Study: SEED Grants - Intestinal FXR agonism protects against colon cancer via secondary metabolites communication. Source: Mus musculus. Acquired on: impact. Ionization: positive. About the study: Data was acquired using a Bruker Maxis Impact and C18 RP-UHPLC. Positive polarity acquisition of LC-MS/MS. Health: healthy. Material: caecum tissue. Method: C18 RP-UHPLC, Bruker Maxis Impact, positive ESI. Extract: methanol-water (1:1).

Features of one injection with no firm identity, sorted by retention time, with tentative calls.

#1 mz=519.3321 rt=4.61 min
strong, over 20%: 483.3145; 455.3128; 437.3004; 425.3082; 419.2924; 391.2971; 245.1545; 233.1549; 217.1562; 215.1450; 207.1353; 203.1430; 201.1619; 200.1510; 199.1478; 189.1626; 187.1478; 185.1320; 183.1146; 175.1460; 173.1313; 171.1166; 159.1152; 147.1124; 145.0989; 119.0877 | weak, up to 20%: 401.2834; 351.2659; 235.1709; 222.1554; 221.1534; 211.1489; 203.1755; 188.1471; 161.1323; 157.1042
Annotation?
Composition C30H47O7+; not identified further. This scan alone may not settle the call.

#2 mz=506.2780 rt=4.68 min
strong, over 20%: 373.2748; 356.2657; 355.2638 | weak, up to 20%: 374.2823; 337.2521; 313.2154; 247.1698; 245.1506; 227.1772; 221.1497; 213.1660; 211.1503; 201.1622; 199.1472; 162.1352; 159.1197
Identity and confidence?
Composition C24H44NO8S+; not identified further. This scan alone may not settle the call.

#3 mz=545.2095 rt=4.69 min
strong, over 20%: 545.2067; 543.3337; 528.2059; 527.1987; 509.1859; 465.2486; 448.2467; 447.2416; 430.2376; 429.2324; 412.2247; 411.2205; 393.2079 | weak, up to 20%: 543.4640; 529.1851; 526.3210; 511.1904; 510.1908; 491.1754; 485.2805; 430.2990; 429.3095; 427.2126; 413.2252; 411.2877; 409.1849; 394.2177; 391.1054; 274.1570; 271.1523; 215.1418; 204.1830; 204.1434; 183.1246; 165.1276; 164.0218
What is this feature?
Neutral losses: H2O to 527.1987. Small ions: 165.1276 C11H17O+. Formula: undetermined. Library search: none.

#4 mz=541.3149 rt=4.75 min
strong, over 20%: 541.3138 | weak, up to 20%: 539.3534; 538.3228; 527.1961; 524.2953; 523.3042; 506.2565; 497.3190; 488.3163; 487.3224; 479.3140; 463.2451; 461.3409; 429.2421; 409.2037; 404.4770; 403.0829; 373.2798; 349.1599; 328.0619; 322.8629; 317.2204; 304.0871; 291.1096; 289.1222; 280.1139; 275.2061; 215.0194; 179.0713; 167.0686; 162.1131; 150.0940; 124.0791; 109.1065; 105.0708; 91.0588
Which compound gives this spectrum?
Neutral losses: H2O to 523.3042. Composition C30H46NaO7+; not identified further. This ion alone may not settle the call.

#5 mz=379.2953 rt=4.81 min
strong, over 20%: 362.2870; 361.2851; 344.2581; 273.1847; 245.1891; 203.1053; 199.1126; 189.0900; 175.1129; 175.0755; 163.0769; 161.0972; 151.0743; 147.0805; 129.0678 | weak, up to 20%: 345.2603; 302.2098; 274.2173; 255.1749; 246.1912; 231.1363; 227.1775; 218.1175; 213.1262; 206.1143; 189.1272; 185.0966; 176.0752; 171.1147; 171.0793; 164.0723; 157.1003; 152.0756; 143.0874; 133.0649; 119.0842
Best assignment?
Neutral losses: H2O to 361.2851, H2O + NH3 to 344.2581. Ion formula probably C22H39N2O3+. (p = 0.54)

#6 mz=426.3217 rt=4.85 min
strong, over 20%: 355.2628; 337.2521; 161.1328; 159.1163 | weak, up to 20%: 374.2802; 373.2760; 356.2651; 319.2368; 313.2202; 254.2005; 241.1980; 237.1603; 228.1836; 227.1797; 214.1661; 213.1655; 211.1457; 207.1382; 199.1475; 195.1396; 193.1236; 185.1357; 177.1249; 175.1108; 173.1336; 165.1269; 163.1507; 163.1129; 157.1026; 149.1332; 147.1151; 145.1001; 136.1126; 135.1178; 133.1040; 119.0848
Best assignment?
C24H44NO5+; most likely C24H40O5 as [M+NH4]+. No structure assigned. Class: Steroids and steroid derivatives. This scan alone may not settle the call. (p = 0.85)

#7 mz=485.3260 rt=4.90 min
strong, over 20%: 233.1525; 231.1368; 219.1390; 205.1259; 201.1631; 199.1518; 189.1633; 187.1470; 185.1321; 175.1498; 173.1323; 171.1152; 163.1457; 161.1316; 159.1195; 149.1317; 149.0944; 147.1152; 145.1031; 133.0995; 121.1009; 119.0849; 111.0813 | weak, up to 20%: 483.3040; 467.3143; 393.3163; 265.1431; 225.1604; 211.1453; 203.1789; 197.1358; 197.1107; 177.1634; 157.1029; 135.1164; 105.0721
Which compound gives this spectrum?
Neutral losses: H2O to 467.3143. Fragments: 189.1633 C14H21+, 187.1470 C14H19+, 185.1321 C14H17+, 173.1323 C13H17+, 161.1316 C12H17+, 149.1317 C11H17+. C30H45O5+; most likely C30H44O5 as [M+H]+. No structure assigned. Class: Prenol lipids. (p = 0.79)

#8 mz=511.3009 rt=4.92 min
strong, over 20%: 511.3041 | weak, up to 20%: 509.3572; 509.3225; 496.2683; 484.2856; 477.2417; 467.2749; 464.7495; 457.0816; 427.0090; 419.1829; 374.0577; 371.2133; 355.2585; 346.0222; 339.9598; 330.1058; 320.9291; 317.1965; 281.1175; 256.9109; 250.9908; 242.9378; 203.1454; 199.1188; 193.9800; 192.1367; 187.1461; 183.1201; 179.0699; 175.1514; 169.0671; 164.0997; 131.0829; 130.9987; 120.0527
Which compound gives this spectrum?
Ion formula probably C29H44NaO6+. This scan alone may not settle the call.

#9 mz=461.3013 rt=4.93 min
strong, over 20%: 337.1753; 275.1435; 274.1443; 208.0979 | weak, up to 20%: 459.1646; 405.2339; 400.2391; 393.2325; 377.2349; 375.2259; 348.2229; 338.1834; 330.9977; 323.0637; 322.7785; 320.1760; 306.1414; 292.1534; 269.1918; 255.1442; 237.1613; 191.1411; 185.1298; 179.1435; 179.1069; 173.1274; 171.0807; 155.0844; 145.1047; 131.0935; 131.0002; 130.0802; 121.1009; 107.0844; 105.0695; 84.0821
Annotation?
Ion formula probably C26H41N2O5+. This scan alone may not settle the call.

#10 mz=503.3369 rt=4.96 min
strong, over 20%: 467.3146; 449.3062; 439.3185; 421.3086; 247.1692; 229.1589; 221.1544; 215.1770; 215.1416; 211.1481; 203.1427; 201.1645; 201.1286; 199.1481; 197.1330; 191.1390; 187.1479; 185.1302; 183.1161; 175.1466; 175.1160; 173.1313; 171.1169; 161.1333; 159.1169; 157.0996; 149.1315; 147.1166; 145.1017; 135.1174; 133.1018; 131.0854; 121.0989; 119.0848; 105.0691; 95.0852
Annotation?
Neutral losses: 2 H2O to 467.3146. Tentatively ilexgeninA, CC1CCC2(C(=O)O)CCC3(C)C(=CCC4C5(C)CCC(O)C(C)(C(=O)O)C5CCC43C)C2C1(C)O or a related isomer (C30H46O6, [M+H]+). (p = 0.54)

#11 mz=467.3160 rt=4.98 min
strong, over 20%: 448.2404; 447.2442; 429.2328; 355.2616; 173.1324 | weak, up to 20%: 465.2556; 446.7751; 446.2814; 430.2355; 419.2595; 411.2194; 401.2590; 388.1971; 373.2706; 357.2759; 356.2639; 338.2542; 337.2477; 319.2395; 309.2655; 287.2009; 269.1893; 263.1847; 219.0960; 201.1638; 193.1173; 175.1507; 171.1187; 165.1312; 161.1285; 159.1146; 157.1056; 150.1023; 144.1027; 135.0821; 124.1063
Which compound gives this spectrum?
Ion formula probably C30H43O4+. Some main peaks are unassigned, so the spectrum may be mixed.

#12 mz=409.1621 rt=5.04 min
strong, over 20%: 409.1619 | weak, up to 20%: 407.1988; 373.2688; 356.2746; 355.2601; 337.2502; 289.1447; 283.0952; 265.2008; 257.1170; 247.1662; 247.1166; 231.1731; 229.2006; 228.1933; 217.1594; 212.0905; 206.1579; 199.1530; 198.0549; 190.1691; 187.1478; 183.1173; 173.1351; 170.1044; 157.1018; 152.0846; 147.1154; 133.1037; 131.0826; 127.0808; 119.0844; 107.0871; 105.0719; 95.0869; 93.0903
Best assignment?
Fragments: 183.1173 C14H15+, 157.1018 C12H13+. Ion formula probably C22H26NaO6+.

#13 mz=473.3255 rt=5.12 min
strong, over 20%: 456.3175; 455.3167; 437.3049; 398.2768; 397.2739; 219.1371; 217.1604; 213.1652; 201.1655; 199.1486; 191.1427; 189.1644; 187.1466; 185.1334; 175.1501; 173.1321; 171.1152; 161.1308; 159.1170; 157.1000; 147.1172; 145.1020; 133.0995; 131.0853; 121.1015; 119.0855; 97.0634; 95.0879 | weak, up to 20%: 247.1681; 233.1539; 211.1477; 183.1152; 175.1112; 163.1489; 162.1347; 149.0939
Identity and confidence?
Neutral losses: 2 H2O to 437.3049. Composition C29H45O5+; not identified further. This scan alone may not settle the call.

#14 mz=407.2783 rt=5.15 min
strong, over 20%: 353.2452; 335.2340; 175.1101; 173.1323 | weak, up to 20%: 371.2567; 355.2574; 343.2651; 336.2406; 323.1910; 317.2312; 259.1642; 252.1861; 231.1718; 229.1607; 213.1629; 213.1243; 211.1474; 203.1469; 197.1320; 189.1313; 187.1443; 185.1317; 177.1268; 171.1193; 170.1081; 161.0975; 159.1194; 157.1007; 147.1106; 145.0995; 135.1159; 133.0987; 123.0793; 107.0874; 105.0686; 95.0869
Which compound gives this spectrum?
Neutral losses: 2 H2O to 371.2567, 3 H2O to 353.2452. Fragment formulas: 211.1474 C16H19+, 173.1323 C13H17+. C24H39O5+; most likely C24H38O5 as [M+H]+. No structure assigned.

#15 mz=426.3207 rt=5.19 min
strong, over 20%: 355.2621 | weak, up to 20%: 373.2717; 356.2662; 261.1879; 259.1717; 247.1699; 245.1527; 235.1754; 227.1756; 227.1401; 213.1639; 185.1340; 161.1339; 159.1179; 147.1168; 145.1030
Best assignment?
Tentatively cholic acid, CC(CCC(=O)O)C1CCC2C3C(O)CC4CC(O)CCC4(C)C3CC(O)C12C or a related isomer (C24H40O5, [M+NH4]+). Class: Steroids and steroid derivatives. This scan alone may not settle the call. (p = 0.65).
Ranked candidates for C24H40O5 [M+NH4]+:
9% Muricholic acid, CC(CCC(=O)O)C1CCC2C3C(O)C(O)C4CC(O)CCC4(C)C3CCC12C
9% cholic acid, CC(CCC(=O)O)C1CCC2C3C(O)CC4CC(O)CCC4(C)C3CC(O)C12C
3% CC(C(=O)O)C(C)C1CCC2C3C(O)CC4CC(O)CCC4(C)C3CC(O)C12C
79% none of these
